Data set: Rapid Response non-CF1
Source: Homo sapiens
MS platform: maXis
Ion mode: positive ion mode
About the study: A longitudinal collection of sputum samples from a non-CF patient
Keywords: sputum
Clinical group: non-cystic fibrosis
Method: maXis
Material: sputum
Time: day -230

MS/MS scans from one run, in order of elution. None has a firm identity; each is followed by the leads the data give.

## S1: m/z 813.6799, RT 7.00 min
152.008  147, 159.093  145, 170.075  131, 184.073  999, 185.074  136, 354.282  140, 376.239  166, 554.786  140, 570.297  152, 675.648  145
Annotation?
Probably SM 42:2;O2, C47H93N2O6P, as [M+H]+.
Assigned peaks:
  675.648 C40H88N2O3P+

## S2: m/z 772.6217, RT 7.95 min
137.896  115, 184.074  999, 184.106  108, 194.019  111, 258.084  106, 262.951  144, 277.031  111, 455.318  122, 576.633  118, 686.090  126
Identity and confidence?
Ion formula probably C44H87NO7P+.

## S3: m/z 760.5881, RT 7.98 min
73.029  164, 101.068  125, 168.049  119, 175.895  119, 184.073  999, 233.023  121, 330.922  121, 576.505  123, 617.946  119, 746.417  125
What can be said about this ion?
Probably PC 34:1, C42H82NO8P, as [M+H]+.

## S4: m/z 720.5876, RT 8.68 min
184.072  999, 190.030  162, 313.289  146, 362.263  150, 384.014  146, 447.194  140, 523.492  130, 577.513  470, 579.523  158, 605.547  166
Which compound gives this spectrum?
Tentatively the lipid PC O-32:0 (C40H82NO7P, [M+H]+).
Assigned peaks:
  313.289 C23H37+
  605.547 C39H73O4+

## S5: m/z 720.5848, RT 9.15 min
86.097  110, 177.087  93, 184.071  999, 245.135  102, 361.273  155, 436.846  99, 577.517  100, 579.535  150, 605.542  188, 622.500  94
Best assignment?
Ion formula probably C40H83NO7P+.

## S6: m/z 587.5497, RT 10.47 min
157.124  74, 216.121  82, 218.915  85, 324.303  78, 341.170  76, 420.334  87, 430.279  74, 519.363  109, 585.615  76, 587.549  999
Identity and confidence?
The ion is C36H72N2NaO2+. Another ion of the same compound would help confirm this.

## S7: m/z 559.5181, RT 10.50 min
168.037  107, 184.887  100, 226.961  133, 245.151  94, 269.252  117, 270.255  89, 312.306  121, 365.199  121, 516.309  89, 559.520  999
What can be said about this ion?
The ion is C34H68N2NaO2+. Another ion of the same compound would help confirm this.

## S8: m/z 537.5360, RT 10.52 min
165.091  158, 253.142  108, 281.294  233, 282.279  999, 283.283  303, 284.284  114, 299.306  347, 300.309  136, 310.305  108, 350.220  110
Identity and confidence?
Ion formula probably C34H69N2O2+.
Assigned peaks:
  165.091 C10H13O2+
  281.294 C18H37N2+
  282.279 C18H36NO+
  299.306 C18H39N2O+
Structure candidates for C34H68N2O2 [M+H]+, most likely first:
  N-[2-(hexadecanoylamino)ethyl]hexadecanamide, CCCCCCCCCCCCCCCC(=O)NCCNC(=O)CCCCCCCCCCCCCCC, p=0.29
  2-hexyl-N-[2-(2-hexyldecanoylamino)ethyl]decanamide, CCCCCCCCC(CCCCCC)C(=O)NCCNC(=O)C(CCCCCC)CCCCCCCC, p=0.03
  something else, p=0.68

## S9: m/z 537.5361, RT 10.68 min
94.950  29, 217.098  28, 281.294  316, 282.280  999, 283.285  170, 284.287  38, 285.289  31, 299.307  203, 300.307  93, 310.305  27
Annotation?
[M+H]+ of C34H68N2O2; a weak lead is N-[2-(hexadecanoylamino)ethyl]hexadecanamide, CCCCCCCCCCCCCCCC(=O)NCCNC(=O)CCCCCCCCCCCCCCC or something close to it. Class: Fatty Acyls.
Assigned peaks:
  281.294 C18H37N2+
  282.280 C18H36NO+
  299.307 C18H39N2O+
Structure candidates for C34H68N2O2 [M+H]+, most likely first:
  N-[2-(hexadecanoylamino)ethyl]hexadecanamide, CCCCCCCCCCCCCCCC(=O)NCCNC(=O)CCCCCCCCCCCCCCC, p=0.65
  something else, p=0.35

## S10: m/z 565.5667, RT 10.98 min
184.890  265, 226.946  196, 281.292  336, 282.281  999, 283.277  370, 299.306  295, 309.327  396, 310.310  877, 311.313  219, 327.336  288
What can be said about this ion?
Ion formula probably C36H73N2O2+. Much of the strong signal is not assigned to this ion.

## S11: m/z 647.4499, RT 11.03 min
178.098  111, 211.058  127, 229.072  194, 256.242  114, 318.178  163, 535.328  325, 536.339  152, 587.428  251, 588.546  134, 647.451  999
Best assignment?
Ion formula probably C36H64NaO8+. Another ion of the same compound would help confirm this.

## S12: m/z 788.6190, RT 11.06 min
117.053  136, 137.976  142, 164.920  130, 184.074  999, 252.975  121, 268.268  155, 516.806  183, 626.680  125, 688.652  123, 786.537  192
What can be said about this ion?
Ion formula probably C44H87NO8P+.

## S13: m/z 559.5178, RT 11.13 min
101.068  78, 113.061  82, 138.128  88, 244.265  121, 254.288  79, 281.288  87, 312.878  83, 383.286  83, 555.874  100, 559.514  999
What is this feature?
The ion is C34H68N2NaO2+. Another ion of the same compound would help confirm this.

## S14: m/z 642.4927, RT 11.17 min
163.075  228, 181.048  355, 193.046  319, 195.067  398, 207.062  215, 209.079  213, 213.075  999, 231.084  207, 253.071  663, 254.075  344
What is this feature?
Ion formula probably C36H68NO8+. This scan alone may not settle the call.

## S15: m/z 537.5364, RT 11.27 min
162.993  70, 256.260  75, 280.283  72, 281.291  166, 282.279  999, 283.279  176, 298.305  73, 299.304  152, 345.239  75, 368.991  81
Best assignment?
Ion formula probably C34H69N2O2+.
Assigned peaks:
  282.279 C18H36NO+
  299.304 C18H39N2O+
Structure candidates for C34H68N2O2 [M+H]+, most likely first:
  N-[2-(hexadecanoylamino)ethyl]hexadecanamide, CCCCCCCCCCCCCCCC(=O)NCCNC(=O)CCCCCCCCCCCCCCC, p=0.38
  something else, p=0.62

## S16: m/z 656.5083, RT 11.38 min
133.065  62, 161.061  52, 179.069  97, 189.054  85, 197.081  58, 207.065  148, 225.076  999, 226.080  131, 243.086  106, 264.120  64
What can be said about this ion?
C37H70NO8+; most likely C37H66O8 as [M+NH4]+. No structure assigned. Class: Carboxylic acids and derivatives.
Assigned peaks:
  133.065 C9H9O+
  189.054 C11H9O3+
  197.081 C10H13O4+
  207.065 C11H11O4+
  225.076 C11H13O5+
  243.086 C11H15O6+
